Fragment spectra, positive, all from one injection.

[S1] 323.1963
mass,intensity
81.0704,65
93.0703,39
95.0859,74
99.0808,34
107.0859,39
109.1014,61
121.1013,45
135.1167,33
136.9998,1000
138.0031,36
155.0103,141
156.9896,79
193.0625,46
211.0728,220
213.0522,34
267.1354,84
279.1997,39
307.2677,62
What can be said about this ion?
Composition C17H27N2O4+; not identified further. This scan alone may not settle the call. Some main peaks are unassigned, so the spectrum may be mixed. Observed at 5.2 min.

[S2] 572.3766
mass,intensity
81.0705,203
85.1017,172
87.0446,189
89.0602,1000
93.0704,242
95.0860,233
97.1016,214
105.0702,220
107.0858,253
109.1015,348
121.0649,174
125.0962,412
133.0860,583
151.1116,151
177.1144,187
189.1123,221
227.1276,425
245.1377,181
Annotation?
By mass alone: 151.1116 C10H15O+, 133.0860 C6H13O3+, 125.0962 C8H13O+, 121.0649 C8H9O+, 109.1015 C8H13+, 107.0858 C8H11+, 105.0702 C8H9+, 97.1016 C7H13+, 95.0860 C7H11+, 93.0704 C7H9+, 89.0602 C4H9O2+, 87.0446 C4H7O2+, 85.1017 C6H13+, 81.0705 C6H9+. Candidate ion formulas, none certain: C30H54NO9+ (score 0.20, explains 100%). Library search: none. Observed at 5.2 min.

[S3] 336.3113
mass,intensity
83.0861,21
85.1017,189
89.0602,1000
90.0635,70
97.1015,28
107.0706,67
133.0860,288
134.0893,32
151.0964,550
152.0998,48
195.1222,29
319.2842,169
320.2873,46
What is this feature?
Likely Triethylene Glycol Monododecyl Ether, CCCCCCCCCCCCOCCOCCOCCO or a close isomer (C18H38O4, [M+NH4]+). Estimated probability 0.71. Observed at 5.3 min.
Peaks: 85.1017 C6H13+; 107.0706 C4H11O3+; 151.0964 C6H15O4+; 319.2842 C18H39O4+ (loss of NH3)
Chance of each structure for C18H38O4 [M+NH4]+: Triethylene Glycol Monododecyl Ether, CCCCCCCCCCCCOCCOCCOCCO, p=71%; 2-[2-[2-(10-methylundecoxy)ethoxy]ethoxy]ethanol, CC(C)CCCCCCCCCOCCOCCOCCO, p=6%; 2-[2-[2-(3-methylundecoxy)ethoxy]ethoxy]ethanol, CCCCCCCCC(C)CCOCCOCCOCCO, p=5%; 2-[2-[2-(9-methylundecoxy)ethoxy]ethoxy]ethanol, CCC(C)CCCCCCCCOCCOCCOCCO, p=4%; 2-[2-[2-(5-methylundecoxy)ethoxy]ethoxy]ethanol, CCCCCCC(C)CCCCOCCOCCOCCO, p=3%; none of these, p=11%

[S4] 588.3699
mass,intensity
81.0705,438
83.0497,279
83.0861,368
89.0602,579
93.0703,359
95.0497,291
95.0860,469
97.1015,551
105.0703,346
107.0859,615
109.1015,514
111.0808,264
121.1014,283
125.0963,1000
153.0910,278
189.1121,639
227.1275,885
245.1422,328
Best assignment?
By mass alone: 125.0963 C8H13O+, 121.1014 C9H13+, 111.0808 C7H11O+, 109.1015 C8H13+, 107.0859 C8H11+, 105.0703 C8H9+, 97.1015 C7H13+, 95.0860 C7H11+, 95.0497 C6H7O+, 93.0703 C7H9+, 89.0602 C4H9O2+, 83.0861 C6H11+, 83.0497 C5H7O+, 81.0705 C6H9+. No confident formula. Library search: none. Observed at 5.2 min.

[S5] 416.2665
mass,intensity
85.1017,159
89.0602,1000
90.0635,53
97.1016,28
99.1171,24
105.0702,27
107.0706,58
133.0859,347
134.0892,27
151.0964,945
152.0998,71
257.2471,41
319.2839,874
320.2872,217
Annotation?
Likely 2-[2-(2-dodecoxyethoxy)ethoxy]ethyl hydrogen sulfate, CCCCCCCCCCCCOCCOCCOCCOS(=O)(=O)O or a close isomer (C18H38O7S, [M+NH4]+). Estimated probability 0.70. Observed at 5.3 min.
Peaks: 85.1017 C6H13+; 89.0602 C4H9O2+; 107.0706 C4H11O3+; 133.0859 C6H13O3+; 151.0964 C6H15O4+; 257.2471 C16H33O2+; 319.2839 C18H39O4+ (loss of H3NO3S)
Chance of each structure for C18H38O7S [M+NH4]+: 2-[2-(2-dodecoxyethoxy)ethoxy]ethyl hydrogen sulfate, CCCCCCCCCCCCOCCOCCOCCOS(=O)(=O)O, p=70%; none of these, p=30%

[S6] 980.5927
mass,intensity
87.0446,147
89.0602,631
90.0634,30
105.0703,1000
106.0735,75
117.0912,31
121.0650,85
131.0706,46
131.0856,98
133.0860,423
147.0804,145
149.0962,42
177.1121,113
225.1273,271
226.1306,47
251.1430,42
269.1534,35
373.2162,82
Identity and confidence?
Best ion formula, uncertain: C47H91KNO17+. This ion alone may not settle the call. Estimated probability 0.83. Observed at 5.3 min.
Peaks: 87.0446 C4H7O2+; 89.0602 C4H9O2+; 105.0703 C8H9+; 121.0650 C8H9O+; 131.0706 C6H11O3+; 131.0856 C10H11+; 133.0860 C6H13O3+; 147.0804 C10H11O+; 149.0962 C10H13O+; 177.1121 C8H17O4+; 225.1273 C16H17O+; 251.1430 C18H19O+; 373.2162 C26H29O2+

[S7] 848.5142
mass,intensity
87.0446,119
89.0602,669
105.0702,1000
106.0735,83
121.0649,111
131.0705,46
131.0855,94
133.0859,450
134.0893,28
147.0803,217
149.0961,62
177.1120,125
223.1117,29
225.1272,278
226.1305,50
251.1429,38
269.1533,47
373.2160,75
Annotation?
Best ion formula, uncertain: C46H74NO13+. Estimated probability 0.56. Observed at 5.3 min.
Peaks: 87.0446 C4H7O2+; 105.0702 C8H9+; 121.0649 C8H9O+; 131.0705 C6H11O3+; 131.0855 C10H11+; 147.0803 C10H11O+; 149.0961 C10H13O+; 225.1272 C16H17O+; 269.1533 C18H21O2+; 373.2160 C26H29O2+

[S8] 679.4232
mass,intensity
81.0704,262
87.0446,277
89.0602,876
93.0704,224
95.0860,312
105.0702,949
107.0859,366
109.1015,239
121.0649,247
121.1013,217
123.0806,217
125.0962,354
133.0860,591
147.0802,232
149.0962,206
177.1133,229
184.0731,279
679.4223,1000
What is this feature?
Best ion formula, uncertain: C32H64NaO13+. This ion alone may not settle the call. Estimated probability 0.70. Observed at 5.2 min.
Peaks: 81.0704 C6H9+; 87.0446 C4H7O2+; 89.0602 C4H9O2+; 93.0704 C7H9+; 95.0860 C7H11+; 105.0702 C8H9+; 107.0859 C8H11+; 109.1015 C8H13+; 121.0649 C8H9O+; 121.1013 C9H13+; 125.0962 C8H13O+; 133.0860 C6H13O3+; 147.0802 C10H11O+; 149.0962 C10H13O+; 184.0731 C9H12O4+•; 679.4223 C32H64NaO13+ (precursor)

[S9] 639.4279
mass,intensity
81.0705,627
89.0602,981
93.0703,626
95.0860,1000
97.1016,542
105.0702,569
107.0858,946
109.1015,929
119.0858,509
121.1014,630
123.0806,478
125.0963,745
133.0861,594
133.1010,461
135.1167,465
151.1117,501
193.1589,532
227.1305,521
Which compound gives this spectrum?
By mass alone: 151.1117 C10H15O+, 135.1167 C10H15+, 133.1010 C10H13+, 133.0861 C6H13O3+, 125.0963 C8H13O+, 121.1014 C9H13+, 119.0858 C9H11+, 109.1015 C8H13+, 107.0858 C8H11+, 105.0702 C8H9+, 97.1016 C7H13+, 95.0860 C7H11+, 93.0703 C7H9+, 89.0602 C4H9O2+, 81.0705 C6H9+. No confident formula. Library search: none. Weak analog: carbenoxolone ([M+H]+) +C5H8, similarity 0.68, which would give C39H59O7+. Observed at 5.2 min.

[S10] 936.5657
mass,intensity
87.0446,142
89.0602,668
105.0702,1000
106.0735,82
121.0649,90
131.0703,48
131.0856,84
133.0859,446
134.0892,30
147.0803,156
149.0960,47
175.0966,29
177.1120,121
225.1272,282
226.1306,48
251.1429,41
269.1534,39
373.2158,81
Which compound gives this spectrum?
Best ion formula, uncertain: C45H87KNO16+. This ion alone may not settle the call. Estimated probability 0.80. Observed at 5.3 min.
Peaks: 87.0446 C4H7O2+; 89.0602 C4H9O2+; 105.0702 C8H9+; 121.0649 C8H9O+; 131.0703 C6H11O3+; 131.0856 C10H11+; 133.0859 C6H13O3+; 147.0803 C10H11O+; 149.0960 C10H13O+; 177.1120 C8H17O4+; 225.1272 C16H17O+; 251.1429 C18H19O+

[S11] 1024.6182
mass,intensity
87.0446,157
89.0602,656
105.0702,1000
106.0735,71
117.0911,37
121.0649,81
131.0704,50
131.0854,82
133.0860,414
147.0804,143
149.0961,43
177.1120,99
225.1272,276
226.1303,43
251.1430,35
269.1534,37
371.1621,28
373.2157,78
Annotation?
By mass alone: 133.0860 C6H13O3+, 131.0854 C10H11+, 121.0649 C8H9O+, 105.0702 C8H9+, 89.0602 C4H9O2+, 87.0446 C4H7O2+. No confident formula. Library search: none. Observed at 5.3 min.

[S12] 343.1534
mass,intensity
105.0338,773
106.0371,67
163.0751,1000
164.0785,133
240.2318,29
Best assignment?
[M+H]+ of C20H22O5; best candidate, uncertain: Di(propylene glycol) dibenzoate, CC(COCC(C)OC(=O)c1ccccc1)OC(=O)c1ccccc1. Estimated probability 0.61. Observed at 5.3 min.
Peaks: 105.0338 C7H5O+; 163.0751 C10H11O2+
Chance of each structure for C20H22O5 [M+H]+: Di(propylene glycol) dibenzoate, CC(COCC(C)OC(=O)c1ccccc1)OC(=O)c1ccccc1, p=61%; 2-(2-benzoyloxypropoxy)propyl benzoate, CC(COC(=O)c1ccccc1)OCC(C)OC(=O)c1ccccc1, p=11%; 3-(3-benzoyloxypropoxy)propyl benzoate, O=C(OCCCOCCCOC(=O)c1ccccc1)c1ccccc1, p=10%; 2-(1-benzoyloxypropan-2-yloxy)propyl benzoate, CC(COC(=O)c1ccccc1)OC(C)COC(=O)c1ccccc1, p=9%; none of these, p=9%

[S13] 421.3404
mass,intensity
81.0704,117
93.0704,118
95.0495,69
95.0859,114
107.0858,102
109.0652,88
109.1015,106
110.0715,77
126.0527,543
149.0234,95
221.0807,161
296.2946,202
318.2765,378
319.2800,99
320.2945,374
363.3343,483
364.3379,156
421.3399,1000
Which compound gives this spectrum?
[M+Na]+ of C23H46N2O3; a weak lead is pendecamaine, CCCCCCCCCCCCCCCC(=O)NCCC[N+](C)(C)CC(=O)[O-] or something close to it. This ion alone may not settle the call. Estimated probability 0.55. Observed at 5.2 min.
Peaks: 81.0704 C6H9+; 93.0704 C7H9+; 95.0495 C6H7O+; 95.0859 C7H11+; 107.0858 C8H11+; 109.0652 C7H9O+; 109.1015 C8H13+; 126.0527 C4H9NNaO2+; 296.2946 C19H38NO+; 318.2765 C19H37NNaO+; 320.2945 C21H38NO+; 363.3343 C21H44N2NaO+ (loss of C2H2O2); 421.3399 C23H46N2NaO3+ (precursor)

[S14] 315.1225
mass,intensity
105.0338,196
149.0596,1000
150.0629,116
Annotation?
Likely Diethylene glycol dibenzoate, O=C(OCCOCCOC(=O)c1ccccc1)c1ccccc1 or a close isomer (C18H18O5, [M+H]+). Estimated probability 0.89. Observed at 5.2 min.
Peaks: 105.0338 C7H5O+; 149.0596 C9H9O2+
Chance of each structure for C18H18O5 [M+H]+: Diethylene glycol dibenzoate, O=C(OCCOCCOC(=O)c1ccccc1)c1ccccc1, p=42%; none of these, p=58%

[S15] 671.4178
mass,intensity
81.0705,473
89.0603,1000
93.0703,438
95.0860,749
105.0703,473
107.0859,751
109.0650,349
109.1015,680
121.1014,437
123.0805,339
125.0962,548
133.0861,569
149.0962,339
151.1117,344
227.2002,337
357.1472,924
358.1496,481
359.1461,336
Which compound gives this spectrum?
By mass alone: 151.1117 C10H15O+, 149.0962 C10H13O+, 133.0861 C6H13O3+, 125.0962 C8H13O+, 121.1014 C9H13+, 109.1015 C8H13+, 109.0650 C7H9O+, 107.0859 C8H11+, 105.0703 C8H9+, 95.0860 C7H11+, 93.0703 C7H9+, 89.0603 C4H9O2+, 81.0705 C6H9+. No confident formula. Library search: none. Observed at 5.2 min.

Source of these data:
Listed for the study as a whole: Homo sapiens, environmental samples
Acquired on: Orbitrap (Q-Exactive)
Study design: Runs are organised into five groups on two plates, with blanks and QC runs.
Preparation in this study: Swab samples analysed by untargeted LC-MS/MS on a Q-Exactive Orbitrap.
Material: swab
